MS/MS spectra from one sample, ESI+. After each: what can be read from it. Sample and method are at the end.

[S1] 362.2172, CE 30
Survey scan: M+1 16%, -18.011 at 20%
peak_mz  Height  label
69.0694  303  C5H9+
97.0647  720  C6H9O+
99.0440  999  C5H7O2+
101.0594  527  C5H9O2+
120.1138  311
151.1714  274
217.0676  271
Annotation?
Tentative composition C17H32NO7+. Observed at 201 s.
Candidates for C17H28O7 [M+NH4]+, with the chance of each: [6-oxo-6-(2-prop-2-enoyloxyethoxy)hexyl] 6-hydroxyhexanoate, C=CC(=O)OCCOC(=O)CCCCCOC(=O)CCCCCO (43%); other (57%)

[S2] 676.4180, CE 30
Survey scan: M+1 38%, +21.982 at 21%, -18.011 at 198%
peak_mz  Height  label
184.0520  32
184.0731  999  C5H15NO4P+
676.4210  51  precursor
Which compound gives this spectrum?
C34H63NO10P+; most likely C34H62NO10P as [M+H]+. No structure assigned. Observed at 201 s.

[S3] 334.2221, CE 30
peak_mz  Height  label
97.0647  999  C6H9O+
99.0437  583  C5H7O2+
101.0594  879  C5H9O2+
109.0644  460  C7H9O+
113.0594  740  C6H9O2+
115.0752  348  C6H11O2+
128.9988  316
132.8971  364
169.0868  353
286.1988  324
What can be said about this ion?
C16H32NO6+; most likely C16H28O6 as [M+NH4]+. No structure assigned. The spectrum may be mixed. Observed at 201 s.

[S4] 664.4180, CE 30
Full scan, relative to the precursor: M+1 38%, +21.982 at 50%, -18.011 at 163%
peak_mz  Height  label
184.0518  33
184.0731  999  C5H15NO4P+
496.2690  32
Identity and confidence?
Tentative composition C33H63NO10P+. Another ion of the same compound would help confirm this. Observed at 200 s.

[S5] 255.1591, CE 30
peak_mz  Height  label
92.0447  440
101.0602  567  C5H9O2+
111.0434  999  C6H7O2+
137.0964  633  C9H13O+
195.1385  646  C12H19O2+
Which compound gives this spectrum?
Tentative composition C14H23O4+. The spectrum may be mixed. Observed at 201 s.

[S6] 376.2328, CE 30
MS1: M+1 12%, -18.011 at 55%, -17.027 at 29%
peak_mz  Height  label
88.1119  999  C5H14N+
97.0648  557  C6H9O+
98.1202  346
99.0439  412  C5H7O2+
113.0601  518  C6H9O2+
118.0421  373  C8H6O+•
123.0800  366  C8H11O+
123.1158  332  C9H15+
292.2726  364
319.1332  457
What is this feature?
Ion formula C18H34NO7+; adduct and structure open. A better scan would help confirm this. Observed at 201 s.

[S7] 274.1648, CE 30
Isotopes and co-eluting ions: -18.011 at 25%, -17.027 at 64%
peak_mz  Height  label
96.0598  358
111.0801  516  C7H11O+
113.0599  585  C6H9O2+
193.1230  999
211.1344  398
221.1174  428  C13H17O3+
239.1282  801  C13H19O4+
257.7676  349
Identity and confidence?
C13H24NO5+; most likely C13H20O5 as [M+NH4]+. No structure assigned. Observed at 200 s.

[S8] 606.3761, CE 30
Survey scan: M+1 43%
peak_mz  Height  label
184.0732  999  C5H15NO4P+
606.3751  65  precursor
Identity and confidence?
A weak lead: PC 22:2;O, C30H56NO9P, [M+H]+. Observed at 201 s.

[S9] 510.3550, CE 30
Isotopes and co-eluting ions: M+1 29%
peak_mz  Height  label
59.0602  149
86.0962  964  C5H12N+
124.9993  162  C2H6O4P+
133.0858  124
144.8311  124
163.0151  269  C5H8O4P+
184.0731  999  C5H15NO4P+
185.0775  181
430.4596  121
452.3174  575
468.5241  115
488.9770  120
Best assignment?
C25H53NO7P+; most likely C25H52NO7P as [M+H]+. No structure assigned. Class: Glycerophospholipids. Observed at 199 s.

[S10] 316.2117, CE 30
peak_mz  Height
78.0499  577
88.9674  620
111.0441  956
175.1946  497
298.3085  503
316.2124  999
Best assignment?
Ion formula C16H30NO5+; adduct and structure open. A better scan would help confirm this. The spectrum may be mixed. Observed at 200 s.

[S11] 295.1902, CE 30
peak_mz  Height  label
54.0037  467
109.1008  799  C8H13+
123.0805  999  C8H11O+
137.0965  520  C9H13O+
152.1290  406
169.0844  513
What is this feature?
Tentative composition C17H27O4+. The spectrum may be mixed. Observed at 200 s.

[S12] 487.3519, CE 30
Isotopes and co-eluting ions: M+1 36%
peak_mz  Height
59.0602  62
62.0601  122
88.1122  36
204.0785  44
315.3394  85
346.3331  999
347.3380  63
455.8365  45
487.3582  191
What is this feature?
Precursor loses C2H8NO4P to 346.3331. Small ions: 62.0601 C2H8NO+, 59.0602 C2H7N2+. Observed at 201 s.

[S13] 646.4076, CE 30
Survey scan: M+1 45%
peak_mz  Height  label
86.0964  31
184.0730  999  C5H15NO4P+
259.0350  53
646.4023  47  precursor
What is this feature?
Tentative composition C33H61NO9P+. Observed at 201 s.

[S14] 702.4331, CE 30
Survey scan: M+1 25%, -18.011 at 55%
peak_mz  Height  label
86.0963  34
184.0519  36
184.0731  999  C5H15NO4P+
What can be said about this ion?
A weak lead: PS 30:3, C36H64NO10P, [M+H]+. Observed at 201 s.

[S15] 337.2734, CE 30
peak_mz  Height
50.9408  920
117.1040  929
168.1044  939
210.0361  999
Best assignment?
Tentative composition C21H37O3+. A better scan would help confirm this. Some main peaks are unassigned, so the spectrum may be mixed. The spectrum may be mixed. Observed at 201 s.

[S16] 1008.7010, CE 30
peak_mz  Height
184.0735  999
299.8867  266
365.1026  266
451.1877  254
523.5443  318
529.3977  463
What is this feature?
Tentative composition C48H104N3O14P2+. Another ion of the same compound would help confirm this. Observed at 201 s.

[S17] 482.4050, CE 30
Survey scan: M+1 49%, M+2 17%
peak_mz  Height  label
57.0699  276  C4H9+
71.0855  219  C5H11+
89.0598  999
98.8674  181
99.1315  186
130.9869  182
133.0851  870
177.1107  167
283.1750  360  C12H27O7+
298.9777  163
341.2961  595
Annotation?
[M+NH4]+ of C25H52O7; a weak lead is CCCCCCCCCCCCCOCCOCCOCCOCCOCCOCCO or something close to it. Class: Organooxygen compounds. Observed at 199 s.
Candidates for C25H52O7 [M+NH4]+, with the chance of each: CCCCCCCCCCCCCOCCOCCOCCOCCOCCOCCO (30%); CCCCCCCCCCCC(C)OCCOCCOCCOCCOCCOCCO (in silico) (7%); other (63%)

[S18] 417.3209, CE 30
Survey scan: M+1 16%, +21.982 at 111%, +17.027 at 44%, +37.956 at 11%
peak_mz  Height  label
59.0604  373
85.8902  198
97.0647  210  C6H9O+
97.1008  243  C7H13+
109.1010  254  C8H13+
111.9967  221
121.1014  304  C9H13+
247.2410  296
265.2514  999  C18H33O+
292.2433  248
339.2895  590  C21H39O3+
What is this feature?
C23H45O6+; most likely C23H44O6 as [M+H]+. No structure assigned. Observed at 201 s.
Candidates for C23H44O6 [M+H]+, with the chance of each: CC(=O)OC(CCCCCCCCCCCCC(C)C)CC(=O)OC(CO)CO (6%); 2,3-dihydroxypropyl 12-acetyloxyoctadecanoate, CCCCCCC(CCCCCCCCCCC(=O)OCC(O)CO)OC(C)=O (3%); 2-O-[(3r)-3-(acetyloxy)octadecanoyl]-glycerol, CCCCCCCCCCCCCCCC(CC(=O)OC(CO)CO)OC(C)=O (3%); other (88%)

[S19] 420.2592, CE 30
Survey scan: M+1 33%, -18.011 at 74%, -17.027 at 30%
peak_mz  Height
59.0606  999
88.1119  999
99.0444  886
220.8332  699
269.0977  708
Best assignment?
Tentative composition C20H38NO8+. A better scan would help confirm this. Some main peaks are unassigned, so the spectrum may be mixed. Observed at 201 s.

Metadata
Organism or sample type: Caenorhabditis elegans
Instrument: Thermo Orbitrap ID-X Tribrid
Sample: time: day 1 adult; method: positive mode lipidomics, C18; genotype: osm-8(dr170) mutant; medium: NGM plates with OP50, 51 mM NaCl; material: whole worms (day 1 adults); sample source: C.Elegans tissue
Data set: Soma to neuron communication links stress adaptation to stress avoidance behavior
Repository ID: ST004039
